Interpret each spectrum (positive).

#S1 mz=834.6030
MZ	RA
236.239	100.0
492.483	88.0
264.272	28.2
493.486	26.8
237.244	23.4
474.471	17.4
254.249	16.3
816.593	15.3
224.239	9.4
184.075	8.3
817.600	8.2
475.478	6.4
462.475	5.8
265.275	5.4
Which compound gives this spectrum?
The ion is C48H85NO8P+. A better scan would help confirm this. It comes off at 9.6 min.

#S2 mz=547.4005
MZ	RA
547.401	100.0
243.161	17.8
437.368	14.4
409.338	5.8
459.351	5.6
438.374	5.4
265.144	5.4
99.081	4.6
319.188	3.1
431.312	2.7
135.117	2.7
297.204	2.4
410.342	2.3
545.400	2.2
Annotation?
Tentative composition C31H56NaO6+. It comes off at 10.9 min.
Annotated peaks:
547.401: C31H56NaO6+ precursor
431.312: C25H44NaO4+
319.188: C17H28NaO4+
265.144: C15H21O4+
243.161: C13H23O4+
135.117: C10H15+
99.081: C6H11O+

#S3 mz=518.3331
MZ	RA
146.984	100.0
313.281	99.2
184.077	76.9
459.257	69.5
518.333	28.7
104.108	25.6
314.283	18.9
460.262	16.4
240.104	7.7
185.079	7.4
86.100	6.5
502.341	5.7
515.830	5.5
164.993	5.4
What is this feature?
Losses from the precursor: C3H9N to 459.257. Small ions: 104.108 C5H14NO+. It comes off at 6.9 min.

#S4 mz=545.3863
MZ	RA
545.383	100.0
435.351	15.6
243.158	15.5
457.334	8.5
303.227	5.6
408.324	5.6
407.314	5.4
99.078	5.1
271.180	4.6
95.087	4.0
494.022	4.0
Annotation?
Tentative composition C31H54NaO6+. A better scan would help confirm this. Confidence 0.65. It comes off at 10.6 min.
Annotated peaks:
545.383: C31H54NaO6+ precursor
457.334: C29H45O4+
303.227: C18H32NaO2+

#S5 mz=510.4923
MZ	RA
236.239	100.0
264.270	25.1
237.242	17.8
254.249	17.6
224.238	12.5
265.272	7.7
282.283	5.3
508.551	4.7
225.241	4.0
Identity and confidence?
Likely the lipid Cer 32:1;O2 (C32H63NO3, [M+H]+). Confidence 0.83. It comes off at 10.8 min.
Annotated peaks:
264.270: C18H34N+
254.249: C16H32NO+
236.239: C16H30N+
224.238: C15H30N+

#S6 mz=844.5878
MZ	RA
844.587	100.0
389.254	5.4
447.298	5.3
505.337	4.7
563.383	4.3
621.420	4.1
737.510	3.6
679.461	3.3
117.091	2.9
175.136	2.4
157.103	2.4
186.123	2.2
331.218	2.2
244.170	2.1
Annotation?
Tentative composition C49H83NO8P+. A better scan would help confirm this. Confidence 0.69. It comes off at 10.5 min.
Annotated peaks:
844.587: C49H83NO8P+ precursor
737.510: C42H74O8P+
563.383: C33H56O5P+
244.170: C16H22NO+
117.091: C6H13O2+

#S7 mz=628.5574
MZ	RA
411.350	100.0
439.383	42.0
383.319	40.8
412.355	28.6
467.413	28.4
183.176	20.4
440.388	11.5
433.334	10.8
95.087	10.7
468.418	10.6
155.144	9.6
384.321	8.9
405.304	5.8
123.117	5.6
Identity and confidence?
Tentative composition C37H74NO6+. It comes off at 9.9 min.
Annotated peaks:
411.350: C25H47O4+
383.319: C23H43O4+
155.144: C10H19O+
123.117: C9H15+
95.087: C7H11+

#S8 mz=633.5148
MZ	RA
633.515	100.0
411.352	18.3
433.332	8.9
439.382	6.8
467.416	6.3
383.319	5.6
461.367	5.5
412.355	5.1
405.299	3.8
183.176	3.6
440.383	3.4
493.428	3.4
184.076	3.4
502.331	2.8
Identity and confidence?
No annotation. It comes off at 9.6 min.

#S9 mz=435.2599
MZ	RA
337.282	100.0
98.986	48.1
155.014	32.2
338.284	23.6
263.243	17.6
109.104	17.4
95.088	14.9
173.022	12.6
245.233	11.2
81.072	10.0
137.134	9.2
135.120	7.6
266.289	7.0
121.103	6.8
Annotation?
Losses from the precursor: H3PO4 to 337.282. Small ions: 137.134 C10H17+. It comes off at 7.2 min.

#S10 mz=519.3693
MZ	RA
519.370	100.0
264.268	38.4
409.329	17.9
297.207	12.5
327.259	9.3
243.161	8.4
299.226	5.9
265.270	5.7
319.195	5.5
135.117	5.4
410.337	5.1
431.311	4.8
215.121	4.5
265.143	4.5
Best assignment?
The ion is C29H52NaO6+. It comes off at 10.5 min.

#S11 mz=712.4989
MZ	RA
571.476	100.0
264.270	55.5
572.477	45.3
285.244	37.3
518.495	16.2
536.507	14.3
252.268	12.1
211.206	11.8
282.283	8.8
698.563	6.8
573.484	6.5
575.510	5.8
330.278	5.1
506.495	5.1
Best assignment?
Tentative composition C40H72O8P+. What was isolated is the M+1 isotope of that ion. Confidence 0.59. It comes off at 10.3 min.

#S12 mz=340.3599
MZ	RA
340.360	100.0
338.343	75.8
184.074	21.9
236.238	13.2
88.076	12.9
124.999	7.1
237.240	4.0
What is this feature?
Tentative composition C22H46NO+. A better scan would help confirm this. It comes off at 10.0 min.

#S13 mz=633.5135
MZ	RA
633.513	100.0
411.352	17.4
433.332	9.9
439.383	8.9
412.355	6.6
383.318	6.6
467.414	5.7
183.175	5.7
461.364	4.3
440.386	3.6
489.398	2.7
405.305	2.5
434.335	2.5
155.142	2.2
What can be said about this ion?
Unknown. It comes off at 9.8 min.

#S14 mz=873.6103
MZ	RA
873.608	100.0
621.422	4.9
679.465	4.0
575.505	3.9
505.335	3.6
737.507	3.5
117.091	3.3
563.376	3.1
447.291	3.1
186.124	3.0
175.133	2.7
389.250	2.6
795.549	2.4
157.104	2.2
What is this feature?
A weak lead: PC 42:9, C50H82NO8P, [M+NH4]+. A better scan would help confirm this. Confidence 0.66. It comes off at 10.8 min.
Annotated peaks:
873.608: C50H86N2O8P+ precursor
563.376: C36H51O5+
175.133: C9H19O3+
117.091: C6H13O2+

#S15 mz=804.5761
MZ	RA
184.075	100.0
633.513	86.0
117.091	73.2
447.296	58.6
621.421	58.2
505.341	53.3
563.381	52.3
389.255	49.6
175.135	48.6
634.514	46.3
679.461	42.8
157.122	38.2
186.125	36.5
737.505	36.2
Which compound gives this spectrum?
Tentative composition C43H83NO10P+. A better scan would help confirm this. Confidence 0.72. It comes off at 10.3 min.
Annotated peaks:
737.505: C42H74O8P+
633.513: C39H69O6+
389.255: C20H37O7+
157.122: C9H17O2+
117.091: C6H13O2+

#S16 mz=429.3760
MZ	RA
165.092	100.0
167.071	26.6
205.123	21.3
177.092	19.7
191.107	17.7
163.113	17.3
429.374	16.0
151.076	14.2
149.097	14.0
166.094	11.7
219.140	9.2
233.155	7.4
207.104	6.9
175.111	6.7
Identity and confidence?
Likely formula C29H48O2 ([M+H]+, ion C29H49O2+). Confidence 0.71. It comes off at 10.7 min.
Possible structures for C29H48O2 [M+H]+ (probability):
C=C(C)CCCC(C)CCCC(C)CCCC1(C)CCc2c(C)c(O)c(C)c(C)c2O1 30%
C=C(C)C(CCC(C)CCCC(C)C)CCC1(C)CCc2c(C)c(O)c(C)c(C)c2O1 3%
none of these 67%
Annotated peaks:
429.374: C29H49O2+ precursor
233.155: C15H21O2+
219.140: C14H19O2+
205.123: C13H17O2+
191.107: C12H15O2+
177.092: C11H13O2+
175.111: C12H15O+
165.092: C10H13O2+
163.113: C11H15O+
151.076: C9H11O2+
149.097: C10H13O+

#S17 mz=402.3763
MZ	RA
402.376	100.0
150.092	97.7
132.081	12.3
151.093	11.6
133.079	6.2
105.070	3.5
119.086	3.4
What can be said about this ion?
Tentative composition C27H48NO+. A better scan would help confirm this. Confidence 0.67. It comes off at 10.5 min.
Possible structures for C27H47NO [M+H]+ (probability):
N-octadecyl-3-phenylpropanamide, CCCCCCCCCCCCCCCCCCNC(=O)CCc1ccccc1 11%
CCCCCCCCCCCCCCCCCCNC(=O)c1ccc(CC)cc1 (in silico) 7%
none of these 82%
Annotated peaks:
402.376: C27H48NO+ precursor
150.092: C9H12NO+
132.081: C9H10N+

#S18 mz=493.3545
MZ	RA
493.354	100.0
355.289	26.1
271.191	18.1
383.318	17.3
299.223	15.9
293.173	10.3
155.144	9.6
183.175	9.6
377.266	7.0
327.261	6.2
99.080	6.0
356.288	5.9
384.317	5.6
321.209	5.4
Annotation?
Tentative composition C27H50NaO6+. A better scan would help confirm this. Confidence 0.85. It comes off at 10.4 min.
Annotated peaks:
493.354: C27H50NaO6+ precursor
383.318: C23H43O4+
377.266: C21H38NaO4+
299.223: C17H31O4+
293.173: C15H26NaO4+
271.191: C15H27O4+
183.175: C12H23O+
155.144: C10H19O+
99.080: C6H11O+

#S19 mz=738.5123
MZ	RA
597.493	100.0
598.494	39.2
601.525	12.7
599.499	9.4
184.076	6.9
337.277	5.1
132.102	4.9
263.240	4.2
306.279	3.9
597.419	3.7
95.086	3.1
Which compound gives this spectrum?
The ion is C41H73NO8P+. It comes off at 10.2 min.

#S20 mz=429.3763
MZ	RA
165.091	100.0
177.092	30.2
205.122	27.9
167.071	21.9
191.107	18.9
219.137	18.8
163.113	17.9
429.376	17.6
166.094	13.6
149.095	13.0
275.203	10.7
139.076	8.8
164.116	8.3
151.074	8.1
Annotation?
Tentative composition C29H49O2+. Confidence 0.58. It comes off at 10.6 min.
Possible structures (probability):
Cc1c(C)c2c(c(C)c1O)C=CC(C)(CCCC(C)CCCC(C)CCCC(C)C)O2 as [M+H]+ 30%
Tocopherylquinone, CC1=C(C)C(=O)C(CCC(C)(O)CCCC(C)CCCC(C)CCCC(C)C)=C(C)C1=O as [M+H-H2O]+ 7%
none of these 63%
Annotated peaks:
429.376: C29H49O2+ precursor
275.203: C18H27O2+
219.137: C14H19O2+
205.122: C13H17O2+
191.107: C12H15O2+
177.092: C11H13O2+
165.091: C10H13O2+
163.113: C11H15O+
149.095: C10H13O+
139.076: C8H11O2+

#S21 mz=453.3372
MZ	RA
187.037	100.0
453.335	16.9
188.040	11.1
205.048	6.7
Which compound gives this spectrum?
Tentative composition C28H46NaO3+. Confidence 0.58. It comes off at 10.7 min.
Possible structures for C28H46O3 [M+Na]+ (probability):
Cc1c(O)cc2c(c1C=O)OC(C)(CCCC(C)CCCC(C)CCCC(C)C)CC2 11%
Cc1cc(O)c(C=O)c2c1OC(C)(CCCC(C)CCCC(C)CCCC(C)C)CC2 10%
CC(=O)c1c(O)ccc2c1OC(C)(CCCC(C)CCCC(C)CCCC(C)C)CC2 6%
CC(=O)c1cc2c(cc1O)OC(C)(CCCC(C)CCCC(C)CCCC(C)C)CC2 4%
none of these 69%

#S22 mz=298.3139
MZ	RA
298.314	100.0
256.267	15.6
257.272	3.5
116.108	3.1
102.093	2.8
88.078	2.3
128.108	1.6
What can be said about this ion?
Losses from the precursor: C3H6 to 256.267. Small ions: 128.108 C7H14NO+, 116.108 C6H14NO+, 102.093 C5H12NO+. It comes off at 9.3 min.

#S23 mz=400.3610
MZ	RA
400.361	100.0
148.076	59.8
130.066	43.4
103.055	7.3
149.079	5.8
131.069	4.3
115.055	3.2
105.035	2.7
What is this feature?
Ranked ion formulas (unconfirmed): C27H46NO+ (79% of fragment height); C24H50NOS+ (82% of fragment height). If right, neutral C27H45NO, [M+H]+. If C27H46NO+: main product ions: 148.076 C9H10NO+, 130.066 C9H8N+, 115.055 C9H7+, 105.035 C7H5O+, 103.055 C8H7+. It comes off at 10.2 min.

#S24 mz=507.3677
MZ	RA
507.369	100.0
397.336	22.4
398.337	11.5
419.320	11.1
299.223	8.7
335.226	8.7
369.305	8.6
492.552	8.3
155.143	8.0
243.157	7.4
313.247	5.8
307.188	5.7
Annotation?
Tentative composition C28H52NaO6+. A better scan would help confirm this. It comes off at 10.6 min.

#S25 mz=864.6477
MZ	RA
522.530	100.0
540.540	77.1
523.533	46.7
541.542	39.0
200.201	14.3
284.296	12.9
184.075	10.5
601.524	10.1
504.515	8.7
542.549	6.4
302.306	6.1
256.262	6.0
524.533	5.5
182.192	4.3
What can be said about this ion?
The ion is C46H90NO13+. A better scan would help confirm this. It comes off at 10.3 min.

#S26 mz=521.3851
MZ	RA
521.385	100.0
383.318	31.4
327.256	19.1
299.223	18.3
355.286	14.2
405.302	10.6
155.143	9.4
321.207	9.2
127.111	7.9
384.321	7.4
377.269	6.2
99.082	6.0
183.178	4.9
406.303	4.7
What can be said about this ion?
Likely formula C29H54O6 ([M+Na]+, ion C29H54NaO6+). A better scan would help confirm this. Confidence 0.84. It comes off at 10.8 min.
Annotated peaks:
521.385: C29H54NaO6+ precursor
383.318: C23H43O4+
377.269: C21H38NaO4+
355.286: C21H39O4+
327.256: C19H35O4+
299.223: C17H31O4+
155.143: C10H19O+
127.111: C8H15O+
99.082: C6H11O+

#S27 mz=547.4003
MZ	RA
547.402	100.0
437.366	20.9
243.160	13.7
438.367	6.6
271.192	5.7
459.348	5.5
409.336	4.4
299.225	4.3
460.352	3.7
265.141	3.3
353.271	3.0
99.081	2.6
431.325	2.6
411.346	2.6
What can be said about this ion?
Tentative composition C31H56NaO6+. It comes off at 10.9 min.
Annotated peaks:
547.402: C31H56NaO6+ precursor
437.366: C27H49O4+
353.271: C21H37O4+
271.192: C15H27O4+
243.160: C13H23O4+
99.081: C6H11O+

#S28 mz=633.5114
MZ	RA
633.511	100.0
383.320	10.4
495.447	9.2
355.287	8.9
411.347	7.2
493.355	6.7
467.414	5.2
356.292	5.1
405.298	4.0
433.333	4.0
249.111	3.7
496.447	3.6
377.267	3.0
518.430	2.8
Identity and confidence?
The ion is C37H70NaO6+. A better scan would help confirm this. It comes off at 10.4 min.

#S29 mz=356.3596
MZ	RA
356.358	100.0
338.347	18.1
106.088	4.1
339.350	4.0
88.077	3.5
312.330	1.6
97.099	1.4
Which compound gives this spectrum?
Losses from the precursor: H2O to 338.347. Small ions: 88.077 C4H10NO+. It comes off at 7.3 min.

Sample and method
Source given for the study: food metagenome
MS platform: maXis
Method: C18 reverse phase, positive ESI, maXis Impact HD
Material: food
Extract: ethanol-water
Title: GFOP - Food - Plate1-26;28
